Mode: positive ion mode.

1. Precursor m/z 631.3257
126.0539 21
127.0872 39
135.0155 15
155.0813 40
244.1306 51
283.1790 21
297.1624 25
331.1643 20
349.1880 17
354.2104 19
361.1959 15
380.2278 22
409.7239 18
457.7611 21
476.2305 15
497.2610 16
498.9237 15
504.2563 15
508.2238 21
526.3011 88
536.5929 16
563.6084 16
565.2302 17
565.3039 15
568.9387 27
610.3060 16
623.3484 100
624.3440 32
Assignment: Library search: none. No formula scored well. By mass alone: 127.0872 C6H11N2O+. tR 2.8 min.

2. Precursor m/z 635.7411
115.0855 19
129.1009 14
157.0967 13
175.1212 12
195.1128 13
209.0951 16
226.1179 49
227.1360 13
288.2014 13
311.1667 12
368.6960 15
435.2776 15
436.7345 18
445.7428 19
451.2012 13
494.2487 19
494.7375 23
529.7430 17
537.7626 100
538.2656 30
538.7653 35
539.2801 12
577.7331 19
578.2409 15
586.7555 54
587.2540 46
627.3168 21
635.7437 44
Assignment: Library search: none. No formula scored well. Mass differences fit H3PO4 to 537.7626. By mass alone: 115.0855 C5H11N2O+. tR 3.3 min.

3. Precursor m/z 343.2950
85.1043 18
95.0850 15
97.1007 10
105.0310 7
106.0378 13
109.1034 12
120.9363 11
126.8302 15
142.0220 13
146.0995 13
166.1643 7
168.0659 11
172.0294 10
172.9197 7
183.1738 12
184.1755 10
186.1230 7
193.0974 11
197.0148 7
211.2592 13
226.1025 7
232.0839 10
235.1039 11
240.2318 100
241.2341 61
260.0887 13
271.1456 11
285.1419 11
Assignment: The ion is C19H39N2O3+. Some main peaks are unassigned, so the spectrum may be mixed. tR 5.4 min.

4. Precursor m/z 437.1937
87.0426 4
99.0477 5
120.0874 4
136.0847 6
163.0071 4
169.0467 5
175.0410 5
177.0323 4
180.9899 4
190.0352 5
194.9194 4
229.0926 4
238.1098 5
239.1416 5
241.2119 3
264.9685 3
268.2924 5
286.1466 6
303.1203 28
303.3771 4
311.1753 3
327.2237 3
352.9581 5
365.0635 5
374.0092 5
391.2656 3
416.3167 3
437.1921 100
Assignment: Ion formula probably C24H30NaO6+. This scan alone may not settle the call. tR 6.0 min.

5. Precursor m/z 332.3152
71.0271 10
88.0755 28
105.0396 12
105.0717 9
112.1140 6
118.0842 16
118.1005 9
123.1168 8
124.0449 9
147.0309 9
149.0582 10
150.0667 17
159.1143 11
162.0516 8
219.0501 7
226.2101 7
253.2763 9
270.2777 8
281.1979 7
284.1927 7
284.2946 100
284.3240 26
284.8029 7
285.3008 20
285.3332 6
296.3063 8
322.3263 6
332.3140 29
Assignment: Ion formula probably C19H42NO3+. (p = 0.57). tR 6.6 min.

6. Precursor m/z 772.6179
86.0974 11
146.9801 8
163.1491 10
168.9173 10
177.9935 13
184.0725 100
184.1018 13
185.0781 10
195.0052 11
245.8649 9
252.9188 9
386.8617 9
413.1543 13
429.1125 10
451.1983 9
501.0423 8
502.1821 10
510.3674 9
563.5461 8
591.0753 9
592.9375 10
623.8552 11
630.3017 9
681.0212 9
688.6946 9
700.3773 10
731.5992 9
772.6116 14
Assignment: Likely the lipid PC O-36:2 (C44H86NO7P, [M+H]+). (p = 0.71). tR 6.8 min.

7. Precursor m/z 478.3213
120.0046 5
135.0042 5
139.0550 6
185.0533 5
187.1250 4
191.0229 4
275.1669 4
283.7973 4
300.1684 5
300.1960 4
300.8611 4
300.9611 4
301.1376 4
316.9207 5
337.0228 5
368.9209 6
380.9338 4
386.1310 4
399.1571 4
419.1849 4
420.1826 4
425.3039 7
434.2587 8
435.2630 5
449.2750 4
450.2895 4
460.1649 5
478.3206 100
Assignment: Ion formula probably C33H40N3+. This scan alone may not settle the call. tR 7.4 min.

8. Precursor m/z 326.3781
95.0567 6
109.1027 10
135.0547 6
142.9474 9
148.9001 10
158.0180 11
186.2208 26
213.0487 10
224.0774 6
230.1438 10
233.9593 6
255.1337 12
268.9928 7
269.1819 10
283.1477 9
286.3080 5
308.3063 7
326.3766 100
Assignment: The ion is C22H48N+. tR 7.6 min.

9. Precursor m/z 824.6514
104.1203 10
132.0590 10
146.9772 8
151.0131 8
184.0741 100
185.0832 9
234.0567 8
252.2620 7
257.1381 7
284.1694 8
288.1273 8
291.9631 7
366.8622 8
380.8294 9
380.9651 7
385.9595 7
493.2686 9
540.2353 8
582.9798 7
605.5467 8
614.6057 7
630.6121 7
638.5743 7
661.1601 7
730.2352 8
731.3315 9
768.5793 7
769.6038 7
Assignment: Tentatively the lipid PC O-40:4 (C48H90NO7P, [M+H]+). (p = 0.70). tR 7.8 min.

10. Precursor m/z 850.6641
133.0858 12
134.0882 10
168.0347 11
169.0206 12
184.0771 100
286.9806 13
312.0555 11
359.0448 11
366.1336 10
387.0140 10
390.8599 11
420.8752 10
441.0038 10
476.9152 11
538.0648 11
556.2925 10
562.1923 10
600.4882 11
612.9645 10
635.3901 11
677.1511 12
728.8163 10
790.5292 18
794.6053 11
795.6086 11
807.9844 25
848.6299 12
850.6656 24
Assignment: Ion formula probably C50H93NO7P+. This scan alone may not settle the call. tR 8.0 min.

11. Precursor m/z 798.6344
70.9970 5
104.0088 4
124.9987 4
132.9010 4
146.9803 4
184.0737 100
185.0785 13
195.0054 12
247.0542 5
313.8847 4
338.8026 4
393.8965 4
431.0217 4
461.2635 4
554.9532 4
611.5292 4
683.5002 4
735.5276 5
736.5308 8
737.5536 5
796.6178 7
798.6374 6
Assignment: Ion C46H89NO7P+, likely [M+H]+ of C46H88NO7P; structure open. Likely class: Glycerophospholipids. (p = 0.88). tR 8.0 min.

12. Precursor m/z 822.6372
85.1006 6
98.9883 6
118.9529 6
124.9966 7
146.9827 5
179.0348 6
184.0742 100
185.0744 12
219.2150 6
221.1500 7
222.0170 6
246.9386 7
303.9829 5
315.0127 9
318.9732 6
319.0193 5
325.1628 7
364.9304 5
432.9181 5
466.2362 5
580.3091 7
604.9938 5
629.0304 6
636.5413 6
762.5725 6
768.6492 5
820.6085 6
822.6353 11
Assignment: Likely the lipid PC O-40:5 (C48H88NO7P, [M+H]+). (p = 0.89). tR 8.0 min.

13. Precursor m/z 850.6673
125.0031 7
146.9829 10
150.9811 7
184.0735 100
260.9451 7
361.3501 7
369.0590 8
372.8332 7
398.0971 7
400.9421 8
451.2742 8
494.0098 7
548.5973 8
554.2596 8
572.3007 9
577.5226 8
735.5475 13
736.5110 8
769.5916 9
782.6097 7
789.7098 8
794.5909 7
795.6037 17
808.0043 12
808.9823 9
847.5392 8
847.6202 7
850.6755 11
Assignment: Likely the lipid PC O-42:5 (C50H92NO7P, [M+H]+). (p = 0.74). tR 8.5 min.

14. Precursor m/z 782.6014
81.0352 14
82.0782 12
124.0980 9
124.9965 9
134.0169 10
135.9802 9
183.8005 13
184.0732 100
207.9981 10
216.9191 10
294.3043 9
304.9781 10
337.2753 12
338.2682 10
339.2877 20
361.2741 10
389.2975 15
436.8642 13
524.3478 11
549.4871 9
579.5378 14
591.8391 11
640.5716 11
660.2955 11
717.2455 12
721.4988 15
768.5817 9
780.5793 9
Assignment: Ion formula probably C43H86NNaO7P+. This ion alone may not settle the call. (p = 0.82). tR 8.7 min.

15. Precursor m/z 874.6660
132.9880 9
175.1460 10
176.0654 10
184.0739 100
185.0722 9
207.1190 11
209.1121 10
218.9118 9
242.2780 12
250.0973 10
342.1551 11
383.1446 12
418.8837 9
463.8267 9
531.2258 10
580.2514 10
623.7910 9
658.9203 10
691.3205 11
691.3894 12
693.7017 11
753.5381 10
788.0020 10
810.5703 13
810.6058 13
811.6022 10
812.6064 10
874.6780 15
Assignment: Tentatively the lipid PC O-44:7 (C52H92NO7P, [M+H]+). (p = 0.57). tR 8.8 min.

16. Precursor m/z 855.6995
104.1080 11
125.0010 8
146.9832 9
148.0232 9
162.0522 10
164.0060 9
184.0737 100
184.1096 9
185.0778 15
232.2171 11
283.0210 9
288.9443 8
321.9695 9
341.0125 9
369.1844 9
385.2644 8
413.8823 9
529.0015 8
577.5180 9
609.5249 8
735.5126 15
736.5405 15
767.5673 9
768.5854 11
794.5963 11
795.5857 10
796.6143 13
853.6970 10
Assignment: Ion formula probably C49H96N2O7P+. This scan alone may not settle the call. (p = 0.62). tR 9.2 min.

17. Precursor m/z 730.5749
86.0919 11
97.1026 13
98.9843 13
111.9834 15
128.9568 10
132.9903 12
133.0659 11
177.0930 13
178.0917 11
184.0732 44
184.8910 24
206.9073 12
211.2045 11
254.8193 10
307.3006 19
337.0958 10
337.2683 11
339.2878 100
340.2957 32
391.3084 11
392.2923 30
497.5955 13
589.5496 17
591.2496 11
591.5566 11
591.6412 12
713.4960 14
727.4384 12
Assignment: Ion formula probably C41H81NO7P+. Likely class: Glycerophospholipids. (p = 0.89). tR 9.2 min.

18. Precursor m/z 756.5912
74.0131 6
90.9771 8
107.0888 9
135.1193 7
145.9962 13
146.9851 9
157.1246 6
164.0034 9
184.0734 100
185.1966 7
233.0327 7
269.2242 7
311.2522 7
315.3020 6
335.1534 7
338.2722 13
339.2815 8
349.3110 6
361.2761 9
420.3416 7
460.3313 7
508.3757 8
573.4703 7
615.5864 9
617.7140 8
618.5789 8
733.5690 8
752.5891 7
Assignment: Ion formula probably C43H83NO7P+. Likely class: Glycerophospholipids. (p = 0.64). tR 9.4 min.

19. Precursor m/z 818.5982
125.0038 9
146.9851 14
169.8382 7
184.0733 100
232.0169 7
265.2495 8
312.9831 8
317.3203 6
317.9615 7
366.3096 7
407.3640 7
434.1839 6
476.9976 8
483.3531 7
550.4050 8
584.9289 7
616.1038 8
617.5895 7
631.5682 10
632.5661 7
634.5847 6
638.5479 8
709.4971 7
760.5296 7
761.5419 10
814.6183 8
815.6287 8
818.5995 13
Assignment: Ion formula probably C43H85N3O9P+. (p = 0.57). tR 9.6 min.

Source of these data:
Organism or sample type: Homo sapiens
Mass spectrometer: maXis
Material: mouth rinse
Method: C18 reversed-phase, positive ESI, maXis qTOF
Project: Cross Sectional CF Sputum Samples
